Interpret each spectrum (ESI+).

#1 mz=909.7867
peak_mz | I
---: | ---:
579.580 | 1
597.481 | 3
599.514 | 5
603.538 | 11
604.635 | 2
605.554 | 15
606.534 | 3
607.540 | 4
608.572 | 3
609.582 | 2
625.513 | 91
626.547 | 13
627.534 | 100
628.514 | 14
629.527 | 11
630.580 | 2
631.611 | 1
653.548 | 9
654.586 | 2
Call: Fragments: 653.548 C41H74NaO4+, 607.540 C40H72NaO2+. C57H106NaO6+; most likely C57H106O6 as [M+Na]+. No structure assigned. RT 28.7 min.

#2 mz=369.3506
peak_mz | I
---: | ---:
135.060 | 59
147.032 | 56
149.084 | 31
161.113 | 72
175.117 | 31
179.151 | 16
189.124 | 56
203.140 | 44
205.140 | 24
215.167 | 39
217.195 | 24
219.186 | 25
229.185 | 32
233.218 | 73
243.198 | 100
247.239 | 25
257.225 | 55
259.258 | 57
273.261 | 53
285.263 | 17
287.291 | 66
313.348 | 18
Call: The ion is C27H45+. This scan alone may not settle the call. Some main peaks are unassigned, so the spectrum may be mixed. RT 28.4 min.

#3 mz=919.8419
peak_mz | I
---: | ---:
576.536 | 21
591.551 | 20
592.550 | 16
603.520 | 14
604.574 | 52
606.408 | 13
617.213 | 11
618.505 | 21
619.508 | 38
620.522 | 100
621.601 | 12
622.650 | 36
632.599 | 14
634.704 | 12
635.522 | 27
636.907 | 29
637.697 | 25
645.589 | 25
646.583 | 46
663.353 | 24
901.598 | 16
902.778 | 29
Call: Best ion formula, uncertain: C57H111N2O6+. This ion alone may not settle the call. RT 28.6 min.

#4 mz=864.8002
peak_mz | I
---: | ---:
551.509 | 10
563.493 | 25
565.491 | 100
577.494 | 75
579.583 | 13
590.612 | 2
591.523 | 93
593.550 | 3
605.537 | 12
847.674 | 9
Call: Best ion formula, uncertain: C54H106NO6+. Some main peaks are unassigned, so the spectrum may be mixed. RT 28.4 min.

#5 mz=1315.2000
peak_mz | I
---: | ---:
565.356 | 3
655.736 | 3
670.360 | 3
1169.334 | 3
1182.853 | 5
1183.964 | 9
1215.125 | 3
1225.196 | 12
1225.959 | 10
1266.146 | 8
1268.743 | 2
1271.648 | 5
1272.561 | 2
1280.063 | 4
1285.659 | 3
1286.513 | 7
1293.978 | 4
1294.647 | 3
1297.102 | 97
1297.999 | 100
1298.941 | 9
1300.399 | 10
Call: Best ion formula, uncertain: C90H156NO4+. This ion alone may not settle the call. Some main peaks are unassigned, so the spectrum may be mixed. RT 28.5 min.

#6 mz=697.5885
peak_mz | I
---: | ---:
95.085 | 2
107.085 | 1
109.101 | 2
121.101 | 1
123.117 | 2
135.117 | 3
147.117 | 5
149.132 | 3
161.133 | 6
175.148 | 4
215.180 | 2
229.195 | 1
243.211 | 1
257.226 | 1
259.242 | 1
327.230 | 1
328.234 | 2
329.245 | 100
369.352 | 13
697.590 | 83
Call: C47H78NaO2+; most likely C47H78O2 as [M+Na]+. No structure assigned. Likely class: Steroids and steroid derivatives. RT 28.5 min.

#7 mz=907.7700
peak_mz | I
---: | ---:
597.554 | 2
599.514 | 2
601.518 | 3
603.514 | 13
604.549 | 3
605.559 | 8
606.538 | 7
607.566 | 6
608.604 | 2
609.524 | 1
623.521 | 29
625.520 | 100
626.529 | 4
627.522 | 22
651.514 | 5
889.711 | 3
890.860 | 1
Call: C57H104NaO6+; most likely C57H104O6 as [M+Na]+. No structure assigned. Likely class: Glycerolipids. This scan alone may not settle the call. RT 28.1 min.

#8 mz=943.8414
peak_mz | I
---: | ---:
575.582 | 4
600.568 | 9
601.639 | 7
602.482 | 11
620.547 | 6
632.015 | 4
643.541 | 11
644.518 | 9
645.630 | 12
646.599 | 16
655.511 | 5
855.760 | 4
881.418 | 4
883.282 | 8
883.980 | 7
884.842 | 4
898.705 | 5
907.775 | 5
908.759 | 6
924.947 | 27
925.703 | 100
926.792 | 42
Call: Best ion formula, uncertain: C59H111N2O6+. This ion alone may not settle the call. Some main peaks are unassigned, so the spectrum may be mixed. RT 28.2 min.

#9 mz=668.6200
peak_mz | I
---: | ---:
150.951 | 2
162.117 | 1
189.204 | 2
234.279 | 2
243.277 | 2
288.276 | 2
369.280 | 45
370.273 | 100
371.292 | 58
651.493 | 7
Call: Best ion formula, uncertain: C41H82NO5+. This scan alone may not settle the call. Some main peaks are unassigned, so the spectrum may be mixed. RT 28.3 min.

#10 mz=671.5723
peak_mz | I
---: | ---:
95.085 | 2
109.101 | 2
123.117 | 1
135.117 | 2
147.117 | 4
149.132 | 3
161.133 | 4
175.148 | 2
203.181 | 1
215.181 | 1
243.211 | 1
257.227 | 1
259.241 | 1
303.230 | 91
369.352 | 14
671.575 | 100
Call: Fragment formulas: 369.352 C27H45+, 303.230 C18H32NaO2+, 161.133 C12H17+, 147.117 C11H15+. Tentatively the lipid CE 18:2 (C45H76O2, [M+Na]+). RT 28.4 min.

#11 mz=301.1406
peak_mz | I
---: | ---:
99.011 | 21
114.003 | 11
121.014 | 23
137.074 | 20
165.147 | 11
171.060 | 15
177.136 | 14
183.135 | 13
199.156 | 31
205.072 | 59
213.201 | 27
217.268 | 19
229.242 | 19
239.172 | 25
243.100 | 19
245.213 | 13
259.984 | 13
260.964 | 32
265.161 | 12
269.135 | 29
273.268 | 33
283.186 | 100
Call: The ion is C16H22NaO4+. This scan alone may not settle the call. Some main peaks are unassigned, so the spectrum may be mixed. RT 28.7 min.

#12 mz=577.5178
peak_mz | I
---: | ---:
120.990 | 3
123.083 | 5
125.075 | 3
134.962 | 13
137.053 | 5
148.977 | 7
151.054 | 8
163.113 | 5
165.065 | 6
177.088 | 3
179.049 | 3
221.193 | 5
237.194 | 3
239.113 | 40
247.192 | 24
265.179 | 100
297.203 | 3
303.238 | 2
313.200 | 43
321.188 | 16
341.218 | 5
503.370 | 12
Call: The ion is C37H69O4+. This scan alone may not settle the call. RT 28.2 min.

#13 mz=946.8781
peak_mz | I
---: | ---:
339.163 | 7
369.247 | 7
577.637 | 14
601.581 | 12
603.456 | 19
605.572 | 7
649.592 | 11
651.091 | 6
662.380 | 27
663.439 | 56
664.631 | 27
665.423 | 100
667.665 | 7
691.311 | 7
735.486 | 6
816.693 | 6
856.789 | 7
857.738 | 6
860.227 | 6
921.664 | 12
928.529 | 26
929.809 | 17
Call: Best ion formula, uncertain: C60H116NO6+. Some main peaks are unassigned, so the spectrum may be mixed. RT 28.1 min.

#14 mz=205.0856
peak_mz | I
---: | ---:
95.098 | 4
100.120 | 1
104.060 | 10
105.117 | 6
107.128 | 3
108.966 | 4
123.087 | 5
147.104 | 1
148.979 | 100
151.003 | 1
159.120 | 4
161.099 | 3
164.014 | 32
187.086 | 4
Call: The ion is C12H13O3+. This scan alone may not settle the call. Some main peaks are unassigned, so the spectrum may be mixed. RT 28.8 min.

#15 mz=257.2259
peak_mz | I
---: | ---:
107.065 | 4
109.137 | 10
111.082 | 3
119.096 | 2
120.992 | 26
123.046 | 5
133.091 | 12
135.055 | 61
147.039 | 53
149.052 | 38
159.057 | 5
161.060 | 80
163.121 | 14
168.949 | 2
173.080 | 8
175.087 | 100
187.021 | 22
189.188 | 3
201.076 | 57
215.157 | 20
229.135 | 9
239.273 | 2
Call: The ion is C19H29+. This scan alone may not settle the call. Some main peaks are unassigned, so the spectrum may be mixed. RT 28.4 min.

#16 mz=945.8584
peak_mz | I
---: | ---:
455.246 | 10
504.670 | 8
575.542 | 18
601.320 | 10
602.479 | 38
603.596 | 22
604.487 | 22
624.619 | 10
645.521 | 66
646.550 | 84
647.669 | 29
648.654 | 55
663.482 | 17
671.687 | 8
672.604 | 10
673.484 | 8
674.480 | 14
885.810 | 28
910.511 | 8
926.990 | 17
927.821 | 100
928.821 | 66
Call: Best ion formula, uncertain: C59H113N2O6+. This ion alone may not settle the call. RT 28.6 min.

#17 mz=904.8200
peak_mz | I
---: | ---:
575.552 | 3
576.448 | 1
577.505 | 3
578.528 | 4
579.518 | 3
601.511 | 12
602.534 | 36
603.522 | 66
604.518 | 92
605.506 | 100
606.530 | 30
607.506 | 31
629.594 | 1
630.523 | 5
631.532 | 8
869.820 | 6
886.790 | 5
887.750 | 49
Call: Best ion formula, uncertain: C57H108NO6+. The selected precursor is its M+2 isotope peak. RT 28.2 min.

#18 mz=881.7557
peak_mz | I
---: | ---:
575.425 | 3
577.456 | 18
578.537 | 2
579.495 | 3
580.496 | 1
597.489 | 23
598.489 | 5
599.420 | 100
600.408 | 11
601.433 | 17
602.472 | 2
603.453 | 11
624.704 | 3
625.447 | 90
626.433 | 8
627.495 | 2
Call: The ion is C55H102NaO6+. This scan alone may not settle the call. Some main peaks are unassigned, so the spectrum may be mixed. RT 28.3 min.

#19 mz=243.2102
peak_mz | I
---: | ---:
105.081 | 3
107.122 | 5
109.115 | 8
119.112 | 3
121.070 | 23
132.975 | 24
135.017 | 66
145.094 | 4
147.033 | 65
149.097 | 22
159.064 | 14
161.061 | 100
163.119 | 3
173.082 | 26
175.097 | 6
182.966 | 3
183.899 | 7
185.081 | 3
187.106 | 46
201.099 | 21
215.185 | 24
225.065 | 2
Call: The ion is C18H27+. This scan alone may not settle the call. Some main peaks are unassigned, so the spectrum may be mixed. RT 28.3 min.

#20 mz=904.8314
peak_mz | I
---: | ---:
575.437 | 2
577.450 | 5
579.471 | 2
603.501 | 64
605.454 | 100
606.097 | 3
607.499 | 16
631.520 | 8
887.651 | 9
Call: Best ion formula, uncertain: C57H110NO6+. Some main peaks are unassigned, so the spectrum may be mixed. RT 28.8 min.

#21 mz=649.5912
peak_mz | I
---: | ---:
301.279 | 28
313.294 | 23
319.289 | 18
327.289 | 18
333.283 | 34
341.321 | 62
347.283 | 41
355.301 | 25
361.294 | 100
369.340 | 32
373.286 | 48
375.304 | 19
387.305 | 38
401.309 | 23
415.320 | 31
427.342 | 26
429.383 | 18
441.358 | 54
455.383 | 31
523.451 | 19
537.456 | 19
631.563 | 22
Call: Best ion formula, uncertain: C45H77O2+. This scan alone may not settle the call. Some main peaks are unassigned, so the spectrum may be mixed. RT 28.4 min.

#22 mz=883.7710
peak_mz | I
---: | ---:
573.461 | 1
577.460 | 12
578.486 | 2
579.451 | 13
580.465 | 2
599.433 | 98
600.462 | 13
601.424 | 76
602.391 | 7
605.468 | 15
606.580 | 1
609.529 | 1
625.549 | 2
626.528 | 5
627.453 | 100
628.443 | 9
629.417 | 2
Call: Best ion formula, uncertain: C55H104NaO6+. This scan alone may not settle the call. Some main peaks are unassigned, so the spectrum may be mixed. RT 28.7 min.

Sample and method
Mass spectrometer: LTQ Velos ETD
Study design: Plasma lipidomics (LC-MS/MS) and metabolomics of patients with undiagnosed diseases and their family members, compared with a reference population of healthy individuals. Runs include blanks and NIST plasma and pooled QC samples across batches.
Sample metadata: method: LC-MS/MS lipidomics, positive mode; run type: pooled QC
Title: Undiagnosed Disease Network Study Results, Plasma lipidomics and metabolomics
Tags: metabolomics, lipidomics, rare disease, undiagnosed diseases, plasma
